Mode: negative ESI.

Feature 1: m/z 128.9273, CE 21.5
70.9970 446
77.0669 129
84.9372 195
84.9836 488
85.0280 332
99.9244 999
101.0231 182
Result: Likely inorganic or metal-containing ion. A better scan would help confirm this. (p = 0.78) The spectrum may be mixed. Observed at 40.9 min.

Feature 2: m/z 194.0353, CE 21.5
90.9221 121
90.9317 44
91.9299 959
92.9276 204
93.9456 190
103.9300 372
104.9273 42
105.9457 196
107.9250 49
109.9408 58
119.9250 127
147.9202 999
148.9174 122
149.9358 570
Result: Likely inorganic or metal-containing ion. (p = 0.80) The spectrum may be mixed. Observed at 40.9 min.

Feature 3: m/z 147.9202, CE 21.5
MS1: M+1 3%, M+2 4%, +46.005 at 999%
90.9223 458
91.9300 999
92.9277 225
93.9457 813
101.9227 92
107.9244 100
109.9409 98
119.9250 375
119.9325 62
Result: Likely inorganic or metal-containing ion. (p = 0.80). Observed at 40.9 min.

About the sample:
Source: Solanum lycopersicum
Instrument: Thermo Q Exactive Plus Orbitrap
Treatment: control (no waterlogging)
Strain: Moneymaker
Method: C30 reversed phase, negative mode
Material: roots
Extract: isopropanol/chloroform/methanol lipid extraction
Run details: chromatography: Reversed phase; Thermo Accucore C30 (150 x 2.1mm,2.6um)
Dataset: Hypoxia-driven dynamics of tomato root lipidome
